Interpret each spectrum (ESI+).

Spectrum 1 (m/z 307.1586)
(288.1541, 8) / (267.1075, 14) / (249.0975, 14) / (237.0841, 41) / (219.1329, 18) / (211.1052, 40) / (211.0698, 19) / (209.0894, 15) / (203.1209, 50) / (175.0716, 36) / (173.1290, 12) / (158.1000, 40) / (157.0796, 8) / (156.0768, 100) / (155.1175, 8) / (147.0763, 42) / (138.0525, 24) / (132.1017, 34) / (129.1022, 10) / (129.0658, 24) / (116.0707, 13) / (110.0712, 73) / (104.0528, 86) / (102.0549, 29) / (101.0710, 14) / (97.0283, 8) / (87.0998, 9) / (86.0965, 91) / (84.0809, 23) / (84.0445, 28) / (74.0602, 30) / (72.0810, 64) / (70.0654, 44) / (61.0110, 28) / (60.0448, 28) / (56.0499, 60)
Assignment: Low-mass fragments fit 102.0549 C4H8NO2+, 101.0710 C4H9N2O+, 86.0965 C5H12N+, 84.0809 C5H10N+, 84.0445 C4H6NO+, 74.0602 C3H8NO+, 72.0810 C4H10N+, 70.0654 C4H8N+, 60.0448 C2H6NO+, 56.0499 C3H6N+. Formula: undetermined. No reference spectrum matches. Elutes at 0.6 min.

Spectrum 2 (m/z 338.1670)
(338.1684, 100) "C14H25N3NaO5+ precursor" / (295.1439, 16) / (294.1418, 100) "C12H21N3NaO4+ (C2H4O lost)" / (268.1267, 56) "C10H19N3NaO4+ (C4H6O lost)" / (241.1161, 11) "C9H18N2NaO4+ (C5H7NO lost)" / (239.0997, 6) "C9H16N2NaO4+ (C5H9NO lost)" / (226.0795, 38) "C7H13N3NaO4+ (C7H12O lost)" / (222.1221, 18) / (205.0970, 6) "C11H13N2O2+ (C3H12NNaO3 lost)" / (195.0738, 75) "C7H12N2NaO3+ (C7H13NO2 lost)" / (177.1021, 19) "C10H13N2O+ (C4H12NNaO4 lost)" / (173.0914, 11) "C7H13N2O3+ (C7H12NNaO2 lost)" / (155.0425, 20) "C4H8N2NaO3+ (C10H17NO2 lost)" / (143.0813, 10) "C6H11N2O2+ (C8H14NNaO3 lost)" / (142.0477, 6) "C4H9NNaO3+ (C10H16N2O2 lost)" / (140.0691, 6) / (138.0525, 12) "C5H9NNaO2+" / (136.0755, 17) "C8H10NO+" / (133.0606, 18) "C4H9N2O3+" / (130.0860, 12) "C6H12NO2+" / (129.1021, 26) "C6H13N2O+" / (127.0864, 11) "C6H11N2O+" / (121.0840, 6) / (120.0807, 99) "C8H10N+" / (110.0711, 17) "C5H8N3+" / (102.0547, 11) "C4H8NO2+" / (98.0213, 6) "C2H5NNaO2+" / (88.0392, 16) "C3H6NO2+" / (87.0552, 6) "C3H7N2O+" / (86.0964, 55) "C5H12N+" / (84.0809, 45) "C5H10N+" / (84.0446, 22) "C4H6NO+" / (74.0602, 15) "C3H8NO+" / (72.0811, 45) "C4H10N+" / (70.0655, 68) "C4H8N+" / (60.0449, 6) "C2H6NO+"
Assignment: C14H25N3NaO5+; most likely C14H25N3O5 as [M+Na]+. No structure assigned. This ion alone may not settle the call. (p = 0.77). Elutes at 0.6 min.

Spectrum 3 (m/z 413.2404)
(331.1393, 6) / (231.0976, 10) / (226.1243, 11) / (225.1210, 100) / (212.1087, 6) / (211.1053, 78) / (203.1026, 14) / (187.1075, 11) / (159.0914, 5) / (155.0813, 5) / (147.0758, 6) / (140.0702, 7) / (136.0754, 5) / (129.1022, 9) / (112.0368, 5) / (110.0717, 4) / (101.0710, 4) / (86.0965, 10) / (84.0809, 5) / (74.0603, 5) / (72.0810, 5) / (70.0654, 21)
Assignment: Low-mass fragments fit 147.0758 C5H11N2O3+, 86.0965 C5H12N+, 70.0654 C4H8N+. Formula: undetermined. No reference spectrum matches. Elutes at 0.6 min.

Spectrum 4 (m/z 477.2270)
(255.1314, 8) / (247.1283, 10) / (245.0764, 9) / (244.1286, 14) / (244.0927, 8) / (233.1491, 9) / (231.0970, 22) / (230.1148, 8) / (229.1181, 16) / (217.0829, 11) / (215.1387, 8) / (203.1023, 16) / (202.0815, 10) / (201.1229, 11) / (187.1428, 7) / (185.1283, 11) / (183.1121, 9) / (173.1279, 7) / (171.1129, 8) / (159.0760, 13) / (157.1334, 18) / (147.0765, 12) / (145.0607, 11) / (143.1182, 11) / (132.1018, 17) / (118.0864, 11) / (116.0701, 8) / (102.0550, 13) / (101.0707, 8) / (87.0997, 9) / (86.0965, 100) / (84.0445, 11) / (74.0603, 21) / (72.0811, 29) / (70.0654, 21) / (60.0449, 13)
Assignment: Low-mass fragments fit 159.0760 C6H11N2O3+, 143.1182 C7H15N2O+, 118.0864 C5H12NO2+, 116.0701 C5H10NO2+, 102.0550 C4H8NO2+, 101.0707 C4H9N2O+, 86.0965 C5H12N+, 84.0445 C4H6NO+, 74.0603 C3H8NO+, 72.0811 C4H10N+, 70.0654 C4H8N+, 60.0449 C2H6NO+. Formula: undetermined. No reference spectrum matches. Elutes at 0.7 min.

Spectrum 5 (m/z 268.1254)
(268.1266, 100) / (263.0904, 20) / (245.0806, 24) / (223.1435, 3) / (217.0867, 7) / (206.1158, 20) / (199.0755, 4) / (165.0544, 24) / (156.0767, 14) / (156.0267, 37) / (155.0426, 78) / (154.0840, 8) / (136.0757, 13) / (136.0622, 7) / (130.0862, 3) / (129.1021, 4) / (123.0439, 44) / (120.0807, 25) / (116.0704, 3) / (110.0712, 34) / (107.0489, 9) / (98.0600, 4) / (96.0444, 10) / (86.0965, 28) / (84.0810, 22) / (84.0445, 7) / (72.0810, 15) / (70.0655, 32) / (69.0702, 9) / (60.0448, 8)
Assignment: Low-mass fragments fit 86.0965 C5H12N+, 84.0810 C5H10N+, 84.0445 C4H6NO+, 72.0810 C4H10N+, 70.0655 C4H8N+, 69.0702 C5H9+, 60.0448 C2H6NO+. Formula: undetermined. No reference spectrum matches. Elutes at 0.7 min.

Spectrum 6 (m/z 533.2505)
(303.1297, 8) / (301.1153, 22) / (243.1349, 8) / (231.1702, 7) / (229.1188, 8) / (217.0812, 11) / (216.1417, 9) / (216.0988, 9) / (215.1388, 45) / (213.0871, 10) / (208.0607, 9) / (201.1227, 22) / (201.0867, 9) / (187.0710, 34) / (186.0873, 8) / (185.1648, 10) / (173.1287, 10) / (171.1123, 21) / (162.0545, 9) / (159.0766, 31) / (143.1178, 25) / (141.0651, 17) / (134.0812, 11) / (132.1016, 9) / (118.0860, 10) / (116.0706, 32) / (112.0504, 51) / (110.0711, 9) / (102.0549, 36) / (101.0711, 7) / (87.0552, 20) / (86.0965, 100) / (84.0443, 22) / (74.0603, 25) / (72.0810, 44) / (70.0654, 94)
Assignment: Low-mass fragments fit 141.0651 C6H9N2O2+, 134.0812 C5H12NO3+, 118.0860 C5H12NO2+, 116.0706 C5H10NO2+, 102.0549 C4H8NO2+, 101.0711 C4H9N2O+, 87.0552 C3H7N2O+, 86.0965 C5H12N+, 84.0443 C4H6NO+, 74.0603 C3H8NO+, 72.0810 C4H10N+, 70.0654 C4H8N+. Formula: undetermined. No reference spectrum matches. Elutes at 0.7 min.

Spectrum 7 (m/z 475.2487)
(273.0825, 10) "C9H13N4O6+" / (248.1236, 17) "C9H18N3O5+" / (247.1108, 11) / (244.0933, 11) "C9H14N3O5+" / (231.0968, 30) "C9H15N2O5+" / (230.1130, 35) "C9H16N3O4+" / (229.1187, 12) / (228.1344, 11) "C10H18N3O3+" / (217.0821, 8) / (213.0867, 18) "C9H13N2O4+" / (201.1235, 16) "C9H17N2O3+" / (200.1392, 44) "C9H18N3O2+" / (187.1080, 5) "C8H15N2O3+" / (185.1651, 9) "C10H21N2O+" / (185.1282, 9) "C9H17N2O2+" / (183.1126, 16) "C9H15N2O2+" / (173.1289, 8) "C8H17N2O2+" / (173.0923, 8) "C7H13N2O3+" / (159.0766, 10) "C6H11N2O3+" / (157.1340, 9) "C8H17N2O+" / (155.1180, 13) "C8H15N2O+" / (143.1180, 14) "C7H15N2O+" / (141.1026, 12) "C7H13N2O+" / (132.1022, 9) "C6H14NO2+" / (129.1025, 8) "C6H13N2O+" / (129.0660, 5) "C5H9N2O2+" / (116.0704, 16) "C5H10NO2+" / (102.0551, 12) "C4H8NO2+" / (101.0709, 31) "C4H9N2O+" / (88.0395, 8) "C3H6NO2+" / (87.0555, 8) "C3H7N2O+" / (86.0964, 100) "C5H12N+" / (84.0444, 23) "C4H6NO+" / (74.0602, 16) "C3H8NO+" / (72.0810, 41) "C4H10N+" / (70.0654, 55) "C4H8N+"
Assignment: C19H35N6O8+; most likely C19H34N6O8 as [M+H]+. No structure assigned. This scan alone may not settle the call. (p = 0.77). Elutes at 0.7 min.

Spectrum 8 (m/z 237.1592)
(237.1595, 25) "C13H21N2O2+ precursor" / (221.1367, 8) / (220.1331, 48) "C13H18NO2+ (NH3 lost)" / (149.0597, 9) "C9H9O2+ (C4H12N2 lost)" / (121.0841, 9) / (120.0807, 100) "C8H10N+ (C5H11NO2 lost)" / (107.0491, 18) "C7H7O+ (C6H14N2O lost)" / (86.0965, 5) "C5H12N+ (C8H9NO2 lost)" / (84.0809, 4) "C5H10N+ (C8H11NO2 lost)" / (72.0810, 30) "C4H10N+ (C9H11NO2 lost)"
Assignment: Tentatively N-(4-aminobutyl)-3-(4-hydroxyphenyl)propanimidic acid, NCCCCNC(=O)CCc1ccc(O)cc1 (C13H20N2O2, [M+H]+). (p = 0.64). Elutes at 0.7 min.
Ranked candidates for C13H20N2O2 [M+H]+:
  N-(4-aminobutyl)-3-(4-hydroxyphenyl)propanimidic acid, NCCCCNC(=O)CCc1ccc(O)cc1, p=64%
  N-(4-aminobutyl)-3-(2-hydroxyphenyl)propanamide, NCCCCNC(=O)CCc1ccccc1O, p=5%
  not listed, p=31%

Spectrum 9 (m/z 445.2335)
(246.1439, 5) / (245.1118, 18) "C10H17N2O5+" / (244.0930, 19) "C11H16O6+•" / (243.1078, 9) / (231.0969, 5) "C9H15N2O5+" / (230.1135, 12) / (229.1177, 9) "C10H17N2O4+" / (227.1023, 5) "C10H15N2O4+" / (226.0815, 12) / (217.1185, 40) "C9H17N2O4+" / (216.0974, 9) / (215.1385, 24) "C10H19N2O3+" / (203.1023, 12) "C8H15N2O4+" / (201.1233, 12) "C9H17N2O3+" / (197.1286, 10) "C10H17N2O2+" / (187.0714, 10) "C7H11N2O4+" / (173.1285, 25) "C8H17N2O2+" / (155.0815, 11) "C7H11N2O2+" / (147.0760, 10) "C5H11N2O3+" / (133.0607, 16) "C4H9N2O3+" / (132.0763, 10) / (129.1023, 16) "C6H13N2O+" / (129.0657, 22) "C5H9N2O2+" / (116.0702, 19) "C5H10NO2+" / (110.0717, 7) / (102.0552, 16) "C4H8NO2+" / (101.0709, 14) "C4H9N2O+" / (89.0708, 10) "C3H9N2O+" / (88.0393, 9) "C3H6NO2+" / (87.0552, 13) "C3H7N2O+" / (86.0964, 96) "C5H12N+" / (84.0805, 8) "C5H10N+" / (84.0444, 20) "C4H6NO+" / (74.0602, 9) "C3H8NO+" / (72.0810, 67) "C4H10N+" / (70.0654, 100) "C4H8N+"
Assignment: Tentative composition C24H33N2O6+. This spectrum alone may not be enough to confirm it. (p = 0.60). Elutes at 0.7 min.
Ranked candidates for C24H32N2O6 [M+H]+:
  JBIR-94, COc1cc(CCC(=O)NCCCCNC(=O)CCc2ccc(O)c(OC)c2)ccc1O, p=30%
  not listed, p=70%

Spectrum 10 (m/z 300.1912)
(300.1917, 14) "C14H26N3O4+ precursor" / (281.1207, 5) / (235.1158, 5) / (211.1438, 17) "C11H19N2O2+ (C3H7NO2 lost)" / (204.0631, 9) / (188.1112, 10) / (187.1076, 100) "C8H15N2O3+ (C6H11NO lost)" / (184.1528, 4) / (183.1490, 32) "C10H19N2O+ (C4H7NO3 lost)" / (138.0774, 8) / (129.1020, 6) "C6H13N2O+ (C8H13NO3 lost)" / (110.0712, 7) "C5H8N3+ (C9H18O4 lost)" / (86.0965, 44) "C5H12N+" / (84.0808, 10) "C5H10N+" / (84.0444, 5) "C4H6NO+" / (72.0811, 11) "C4H10N+" / (70.0654, 94) "C4H8N+"
Assignment: C14H26N3O4+; most likely C14H25N3O4 as [M+H]+. No structure assigned. (p = 0.98). Elutes at 0.7 min.
Ranked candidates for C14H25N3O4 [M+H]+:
  Ile-Pro-Ala, CCC(C)C(N)C(=O)N1CCCC1C(=O)NC(C)C(=O)O, p=16%
  Leu-Pro-Ala, CC(C)CC(N)C(=O)N1CCCC1C(=O)NC(C)C(=O)O, p=11%
  not listed, p=73%

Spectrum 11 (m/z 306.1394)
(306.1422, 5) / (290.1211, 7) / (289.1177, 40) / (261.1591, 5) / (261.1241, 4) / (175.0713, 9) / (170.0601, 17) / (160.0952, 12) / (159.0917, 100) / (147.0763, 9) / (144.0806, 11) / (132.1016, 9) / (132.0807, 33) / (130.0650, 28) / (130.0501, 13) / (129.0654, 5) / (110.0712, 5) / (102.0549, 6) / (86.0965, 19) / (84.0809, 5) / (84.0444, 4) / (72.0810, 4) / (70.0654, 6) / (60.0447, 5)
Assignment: Low-mass fragments fit 159.0917 C10H11N2+, 147.0763 C5H11N2O3+, 129.0654 C5H9N2O2+, 102.0549 C4H8NO2+, 86.0965 C5H12N+, 84.0809 C5H10N+, 70.0654 C4H8N+, 60.0447 C2H6NO+. Formula: undetermined. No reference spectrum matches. Elutes at 0.7 min.

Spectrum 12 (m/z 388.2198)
(371.2063, 5) / (370.2085, 31) "C16H28N5O5+ (H2O lost)" / (353.1821, 6) "C16H25N4O5+ (H2O + NH3 lost)" / (257.1241, 7) "C10H17N4O4+ (C6H13NO2 lost)" / (243.1334, 15) "C11H19N2O4+ (C5H11N3O2 lost)" / (242.1498, 5) "C11H20N3O3+ (C5H10N2O3 lost)" / (240.0975, 39) "C10H14N3O4+ (C6H16N2O2 lost)" / (239.1140, 15) "C10H15N4O3+ (C6H15NO3 lost)" / (215.1391, 35) "C10H19N2O3+ (C6H11N3O3 lost)" / (212.1030, 11) "C9H14N3O3+ (C7H16N2O3 lost)" / (211.1200, 14) / (203.1387, 9) "C9H19N2O3+ (C7H11N3O3 lost)" / (200.1390, 7) "C9H18N3O2+ (C7H12N2O4 lost)" / (197.1283, 11) "C10H17N2O2+ (C6H13N3O4 lost)" / (195.0764, 6) "C9H11N2O3+ (C7H19N3O3 lost)" / (187.1076, 14) "C8H15N2O3+" / (187.0719, 6) "C7H11N2O4+" / (186.0871, 11) "C7H12N3O3+" / (185.1641, 6) "C10H21N2O+" / (171.1125, 7) "C8H15N2O2+" / (157.1338, 8) "C8H17N2O+" / (146.0923, 8) "C5H12N3O2+" / (143.1176, 8) "C7H15N2O+" / (132.1018, 16) "C6H14NO2+" / (129.1024, 6) "C6H13N2O+" / (129.0658, 40) "C5H9N2O2+" / (128.0817, 19) "C5H10N3O+" / (116.0705, 6) "C5H10NO2+" / (110.0712, 5) "C5H8N3+" / (101.0708, 15) "C4H9N2O+" / (86.0965, 100) "C5H12N+" / (84.0810, 9) "C5H10N+" / (84.0444, 37) "C4H6NO+" / (83.0605, 12) "C4H7N2+" / (72.0810, 42) "C4H10N+" / (70.0654, 59) "C4H8N+"
Assignment: Tentatively Gln-Gln-Leu, CC(C)CC(NC(=O)C(CCC(N)=O)NC(=O)C(N)CCC(N)=O)C(=O)O or a related isomer (C16H29N5O6, [M+H]+). Likely class: Polypeptides. (p = 0.51). Elutes at 0.8 min.
Ranked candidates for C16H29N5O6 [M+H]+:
  Gln-Gln-Leu, CC(C)CC(NC(=O)C(CCC(N)=O)NC(=O)C(N)CCC(N)=O)C(=O)O, p=43%
  Gln-Gln-Ile, CCC(C)C(NC(=O)C(CCC(N)=O)NC(=O)C(N)CCC(N)=O)C(=O)O, p=10%
  not listed, p=47%

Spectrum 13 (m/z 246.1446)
(212.0915, 9) / (201.1231, 23) "C9H17N2O3+ (CH3NO lost)" / (189.1232, 13) "C8H17N2O3+ (C2H3NO lost)" / (187.1075, 7) "C8H15N2O3+ (C2H5NO lost)" / (183.1126, 5) "C9H15N2O2+ (CH5NO2 lost)" / (166.0862, 10) "C9H12NO2+ (CH8N2O2 lost)" / (143.1178, 12) "C7H15N2O+ (C3H5NO3 lost)" / (141.1021, 9) "C7H13N2O+ (C3H7NO3 lost)" / (132.1018, 78) "C6H14NO2+ (C4H6N2O2 lost)" / (115.0501, 16) "C4H7N2O2+ (C6H13NO2 lost)" / (88.0393, 17) "C3H6NO2+ (C7H14N2O2 lost)" / (87.0997, 4) / (87.0553, 19) "C3H7N2O+ (C7H13NO3 lost)" / (86.0965, 100) "C5H12N+ (C5H8N2O4 lost)"
Assignment: C10H20N3O4+; most likely C10H19N3O4 as [M+H]+. No structure assigned. Likely class: Carboxylic acids and derivatives. (p = 0.98). Elutes at 0.8 min.
Ranked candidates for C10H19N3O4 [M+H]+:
  Asn-Leu, CC(C)CC(NC(=O)C(N)CC(N)=O)C(=O)O, p=12%
  Asparaginyl-Isoleucine, CCC(C)C(NC(=O)C(N)CC(N)=O)C(=O)O, p=4%
  not listed, p=84%

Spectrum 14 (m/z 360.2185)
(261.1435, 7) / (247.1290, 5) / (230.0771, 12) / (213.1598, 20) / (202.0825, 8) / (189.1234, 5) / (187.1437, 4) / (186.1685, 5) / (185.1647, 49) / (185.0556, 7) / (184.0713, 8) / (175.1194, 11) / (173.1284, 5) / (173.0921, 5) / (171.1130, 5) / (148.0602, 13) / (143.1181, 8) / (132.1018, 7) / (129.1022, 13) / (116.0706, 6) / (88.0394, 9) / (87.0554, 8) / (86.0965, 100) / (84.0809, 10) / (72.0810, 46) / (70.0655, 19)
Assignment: Low-mass fragments fit 143.1181 C7H15N2O+, 116.0706 C5H10NO2+, 88.0394 C3H6NO2+, 87.0554 C3H7N2O+, 86.0965 C5H12N+, 84.0809 C5H10N+, 72.0810 C4H10N+, 70.0655 C4H8N+. Formula: undetermined. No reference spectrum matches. Elutes at 0.8 min.

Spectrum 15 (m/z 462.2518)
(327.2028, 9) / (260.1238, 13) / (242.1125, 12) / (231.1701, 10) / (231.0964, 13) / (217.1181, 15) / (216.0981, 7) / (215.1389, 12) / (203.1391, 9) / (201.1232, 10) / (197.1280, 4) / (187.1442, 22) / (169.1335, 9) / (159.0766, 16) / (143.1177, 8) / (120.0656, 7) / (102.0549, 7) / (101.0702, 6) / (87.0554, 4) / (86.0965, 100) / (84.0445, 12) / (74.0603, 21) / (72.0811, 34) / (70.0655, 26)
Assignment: Low-mass fragments fit 120.0656 C4H10NO3+, 102.0549 C4H8NO2+, 101.0702 C4H9N2O+, 86.0965 C5H12N+, 84.0445 C4H6NO+, 74.0603 C3H8NO+, 72.0811 C4H10N+, 70.0655 C4H8N+. Formula: undetermined. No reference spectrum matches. Elutes at 0.8 min.

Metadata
Source: Mus musculus
Mass spectrometer: Q Exactive
Sample: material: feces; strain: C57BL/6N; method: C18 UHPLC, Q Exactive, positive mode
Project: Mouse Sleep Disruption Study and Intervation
